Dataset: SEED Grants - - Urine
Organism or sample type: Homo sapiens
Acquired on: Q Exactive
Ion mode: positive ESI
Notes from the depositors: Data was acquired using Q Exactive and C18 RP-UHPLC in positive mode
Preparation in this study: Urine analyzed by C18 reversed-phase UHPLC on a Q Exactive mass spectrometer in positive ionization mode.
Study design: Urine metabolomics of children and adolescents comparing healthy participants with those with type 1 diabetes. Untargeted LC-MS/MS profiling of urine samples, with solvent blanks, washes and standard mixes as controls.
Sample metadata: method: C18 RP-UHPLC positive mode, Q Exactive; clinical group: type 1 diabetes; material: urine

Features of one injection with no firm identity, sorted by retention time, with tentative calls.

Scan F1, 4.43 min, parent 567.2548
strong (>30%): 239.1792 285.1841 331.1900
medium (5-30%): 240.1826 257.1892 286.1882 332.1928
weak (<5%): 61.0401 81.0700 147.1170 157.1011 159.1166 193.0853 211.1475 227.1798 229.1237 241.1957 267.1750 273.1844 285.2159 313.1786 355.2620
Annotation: Formula candidates: C27H39N2O11+ 0.26.

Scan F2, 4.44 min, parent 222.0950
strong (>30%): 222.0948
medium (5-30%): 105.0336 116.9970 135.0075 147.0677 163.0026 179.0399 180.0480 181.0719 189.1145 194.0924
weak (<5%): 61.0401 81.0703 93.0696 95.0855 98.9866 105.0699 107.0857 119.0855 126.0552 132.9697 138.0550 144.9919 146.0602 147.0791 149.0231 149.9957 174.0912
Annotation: Best ion formula, uncertain: C12H16NOS+. The call may need more than this one scan. (p = 0.83).
Peak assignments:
  222.0948: precursor
  189.1145: C12H15NO+•
  180.0480: C9H10NOS+ loss of C3H6
  179.0399: C9H9NOS+•
  174.0912: C11H12NO+ loss of CH4S
  147.0677: C9H9NO+•
  146.0602: C9H8NO+ loss of C3H8S
  119.0855: C9H11+
  107.0857: C8H11+
  105.0699: C8H9+
  105.0336: C7H5O+
  95.0855: C7H11+
  93.0696: C7H9+
  81.0703: C6H9+

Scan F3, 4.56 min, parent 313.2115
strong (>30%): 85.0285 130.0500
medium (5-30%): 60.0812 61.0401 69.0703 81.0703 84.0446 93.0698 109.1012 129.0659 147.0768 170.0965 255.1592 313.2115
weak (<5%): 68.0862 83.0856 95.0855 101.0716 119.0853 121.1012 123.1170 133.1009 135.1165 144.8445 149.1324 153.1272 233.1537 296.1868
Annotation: Best ion formula, uncertain: C16H29N2O4+. Another ion of the same compound would help confirm this. (p = 0.69).
Peak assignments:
  313.2115: precursor
  255.1592: C14H23O4+ loss of C2H6N2
  170.0965: C12H12N+
  147.0768: C5H11N2O3+
  135.1165: C10H15+
  130.0500: C5H8NO3+
  129.0659: C5H9N2O2+
  123.1170: C9H15+
  119.0853: C9H11+
  109.1012: C8H13+
  95.0855: C7H11+
  93.0698: C7H9+
  85.0285: C4H5O2+
  84.0446: C4H6NO+
  83.0856: C6H11+
  81.0703: C6H9+
  69.0703: C5H9+
  60.0812: C3H10N+

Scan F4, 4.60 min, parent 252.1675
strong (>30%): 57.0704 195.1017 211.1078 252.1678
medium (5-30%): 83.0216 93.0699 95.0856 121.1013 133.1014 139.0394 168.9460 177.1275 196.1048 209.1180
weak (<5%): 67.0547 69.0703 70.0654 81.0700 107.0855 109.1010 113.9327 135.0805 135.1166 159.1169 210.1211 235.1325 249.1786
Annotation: By mass alone: 95.0856 C7H11+, 57.0704 C4H9+.

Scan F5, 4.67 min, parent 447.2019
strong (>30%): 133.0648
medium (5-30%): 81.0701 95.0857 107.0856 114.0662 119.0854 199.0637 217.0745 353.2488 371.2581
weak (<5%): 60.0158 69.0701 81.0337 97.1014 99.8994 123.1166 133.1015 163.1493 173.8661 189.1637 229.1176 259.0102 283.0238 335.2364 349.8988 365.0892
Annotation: By mass alone: 119.0854 C9H11+, 114.0662 C4H8N3O+, 107.0856 C8H11+, 95.0857 C7H11+, 81.0701 C6H9+.

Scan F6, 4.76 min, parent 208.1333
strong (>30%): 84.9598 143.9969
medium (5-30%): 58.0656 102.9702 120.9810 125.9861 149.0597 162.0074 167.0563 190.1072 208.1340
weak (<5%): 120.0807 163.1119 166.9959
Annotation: Best ion formula, uncertain: C12H18NO2+. Some main peaks are unassigned, so the spectrum may be mixed.

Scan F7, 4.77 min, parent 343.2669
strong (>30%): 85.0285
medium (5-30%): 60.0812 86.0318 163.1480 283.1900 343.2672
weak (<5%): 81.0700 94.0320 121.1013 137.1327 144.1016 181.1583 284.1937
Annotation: Ion formula C19H36NO4+; adduct and structure open. Class: Fatty Acyls. What was isolated is the M+1 isotope of that ion. (p = 0.98)

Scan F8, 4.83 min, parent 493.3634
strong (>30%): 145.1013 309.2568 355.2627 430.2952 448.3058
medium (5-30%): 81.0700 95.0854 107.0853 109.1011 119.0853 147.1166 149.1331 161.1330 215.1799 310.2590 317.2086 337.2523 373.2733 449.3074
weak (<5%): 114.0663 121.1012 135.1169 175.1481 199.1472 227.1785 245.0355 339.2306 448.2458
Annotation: Ion C28H49N2O5+, likely [M+NH4]+ of C28H45NO5; structure open. (p = 0.79).
Peak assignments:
  448.3058: C26H42NO5+ loss of C2H7N
  430.2952: C26H40NO4+ loss of C2H9NO
  373.2733: C24H37O3+
  227.1785: C17H23+
  215.1799: C16H23+
  199.1472: C15H19+
  175.1481: C13H19+
  161.1330: C12H17+
  149.1331: C11H17+
  147.1166: C11H15+
  145.1013: C11H13+
  135.1169: C10H15+
  121.1012: C9H13+
  119.0853: C9H11+
  109.1011: C8H13+
  107.0853: C8H11+
  95.0854: C7H11+
  81.0700: C6H9+

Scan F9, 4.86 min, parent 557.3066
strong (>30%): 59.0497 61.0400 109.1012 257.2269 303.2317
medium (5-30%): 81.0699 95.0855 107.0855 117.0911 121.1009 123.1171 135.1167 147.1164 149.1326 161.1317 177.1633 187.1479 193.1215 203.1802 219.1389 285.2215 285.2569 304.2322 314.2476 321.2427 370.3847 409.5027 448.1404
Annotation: By mass alone: 149.1326 C11H17+, 147.1164 C11H15+, 135.1167 C10H15+, 123.1171 C9H15+, 121.1009 C9H13+, 117.0911 C6H13O2+, 109.1012 C8H13+, 107.0855 C8H11+, 95.0855 C7H11+, 81.0699 C6H9+, 59.0497 C3H7O+. Formula candidates: C27H45N2O10+ 0.47.

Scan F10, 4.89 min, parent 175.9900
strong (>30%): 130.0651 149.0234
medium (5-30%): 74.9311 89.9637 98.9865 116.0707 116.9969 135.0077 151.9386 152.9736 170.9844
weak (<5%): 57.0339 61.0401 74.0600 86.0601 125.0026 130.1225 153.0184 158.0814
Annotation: No confident match or formula.

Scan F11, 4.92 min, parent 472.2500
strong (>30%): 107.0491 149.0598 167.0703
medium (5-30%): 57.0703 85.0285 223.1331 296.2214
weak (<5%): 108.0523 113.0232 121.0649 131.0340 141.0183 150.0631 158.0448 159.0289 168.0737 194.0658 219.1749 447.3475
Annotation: By mass alone: 107.0491 C7H7O+, 85.0285 C4H5O2+, 57.0703 C4H9+.

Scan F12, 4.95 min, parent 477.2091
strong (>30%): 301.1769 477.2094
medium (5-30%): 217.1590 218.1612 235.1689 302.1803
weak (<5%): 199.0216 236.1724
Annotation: Best ion formula, uncertain: C23H34NaO9+. (p = 0.58).
Peak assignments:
  477.2094: precursor
  301.1769: C17H26NaO3+
  235.1689: C15H23O2+
  217.1590: C15H21O+

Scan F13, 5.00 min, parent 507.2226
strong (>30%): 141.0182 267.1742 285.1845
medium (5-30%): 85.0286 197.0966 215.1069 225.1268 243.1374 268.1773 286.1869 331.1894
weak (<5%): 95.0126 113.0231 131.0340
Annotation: Ion C26H35O10+, likely [M+H]+ of C26H34O10; structure open. (p = 0.87).
Peak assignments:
  331.1894: C20H27O4+
  285.1845: C19H25O2+
  267.1742: C19H23O+
  243.1374: C16H19O2+
  225.1268: C16H17O+
  215.1069: C14H15O2+
  197.0966: C14H13O+
  141.0182: C6H5O4+
  131.0340: C5H7O4+
  113.0231: C5H5O3+
  95.0126: C5H3O2+
  85.0286: C4H5O2+

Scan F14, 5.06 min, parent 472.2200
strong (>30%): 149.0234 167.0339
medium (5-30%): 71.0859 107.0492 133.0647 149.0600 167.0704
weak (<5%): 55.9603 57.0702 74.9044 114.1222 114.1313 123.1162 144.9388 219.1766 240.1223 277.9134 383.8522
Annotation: Ion C22H34NO10+, likely [M+NH4]+ of C22H30O10; structure open. (p = 0.80).
Peak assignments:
  167.0704: C9H11O3+
  167.0339: C8H7O4+
  149.0600: C9H9O2+
  149.0234: C8H5O3+
  133.0647: C9H9O+
  107.0492: C7H7O+
  71.0859: C5H11+
Ranked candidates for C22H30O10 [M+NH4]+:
  CCCCC(CC)COC(=O)c1ccccc1C(=O)OC1OC(C(=O)O)C(O)C(O)C1O, p=0.28
  other, p=0.72

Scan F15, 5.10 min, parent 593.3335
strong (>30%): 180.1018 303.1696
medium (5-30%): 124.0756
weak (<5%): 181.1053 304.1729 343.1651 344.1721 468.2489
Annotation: Likely Urobilinogen, CCC1=C(C)C(Cc2[nH]c(Cc3[nH]c(CC4NC(=O)C(C)=C4CC)c(C)c3CCC(=O)O)c(CCC(=O)O)c2C)NC1=O (C33H44N4O6, [M+H]+). Class: Tetrapyrroles and derivatives. (p = 0.70).
Peak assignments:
  303.1696: C17H23N2O3+
  180.1018: C10H14NO2+
  124.0756: C7H10NO+
Ranked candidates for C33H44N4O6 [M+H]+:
  Urobilinogen, CCC1=C(C)C(Cc2[nH]c(Cc3[nH]c(CC4NC(=O)C(C)=C4CC)c(C)c3CCC(=O)O)c(CCC(=O)O)c2C)NC1=O, p=0.70
  CCC1=C(C)C(Cc2[nH]c(Cc3[nH]c(CC4NC(=O)C(CC)=C4C)c(C)c3CCC(=O)O)c(CCC(=O)O)c2C)NC1=O, p=0.06
  other, p=0.24

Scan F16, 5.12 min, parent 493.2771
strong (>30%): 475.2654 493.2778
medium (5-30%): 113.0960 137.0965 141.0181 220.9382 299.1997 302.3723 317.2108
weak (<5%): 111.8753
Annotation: Best ion formula, uncertain: C25H42NaO8+. (p = 0.51).
Peak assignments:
  493.2778: precursor
  475.2654: C25H40NaO7+ loss of H2O
  317.2108: C20H29O3+
  141.0181: C6H5O4+
  137.0965: C9H13O+
  113.0960: C7H13O+

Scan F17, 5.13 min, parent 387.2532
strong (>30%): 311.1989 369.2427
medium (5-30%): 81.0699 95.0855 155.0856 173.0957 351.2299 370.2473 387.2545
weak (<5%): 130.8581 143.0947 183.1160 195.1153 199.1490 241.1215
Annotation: Ion C24H35O4+, likely [M+H]+ of C24H34O4; structure open. (p = 0.79).
Peak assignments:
  387.2545: precursor
  369.2427: C24H33O3+ loss of H2O
  241.1215: C16H17O2+
  199.1490: C15H19+
  183.1160: C14H15+
  173.0957: C12H13O+
  155.0856: C12H11+
  95.0855: C7H11+
  81.0699: C6H9+
Ranked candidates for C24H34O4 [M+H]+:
  12alpha-hydroxy-3-oxochola-4,6-dien-24-oate, CC(CCC(=O)O)C1CCC2C3C=CC4=CC(=O)CCC4(C)C3CC(O)C12C, p=0.31
  CC(CCC(=O)O)C1CCC2C3C(=O)C=C4C=C(O)CCC4(C)C3CCC12C, p=0.04
  other, p=0.65

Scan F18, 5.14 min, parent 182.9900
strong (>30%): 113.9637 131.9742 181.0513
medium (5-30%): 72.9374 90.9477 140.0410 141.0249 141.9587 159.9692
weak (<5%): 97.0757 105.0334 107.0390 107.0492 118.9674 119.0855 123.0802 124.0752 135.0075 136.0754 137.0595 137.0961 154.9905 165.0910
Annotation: Reads as inorganic or metal-containing ion. (p = 0.80)

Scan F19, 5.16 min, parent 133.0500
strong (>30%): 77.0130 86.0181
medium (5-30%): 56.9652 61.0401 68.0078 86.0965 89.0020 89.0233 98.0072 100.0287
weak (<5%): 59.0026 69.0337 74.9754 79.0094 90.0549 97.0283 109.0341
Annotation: By mass alone: 89.0233 C3H5O3+.
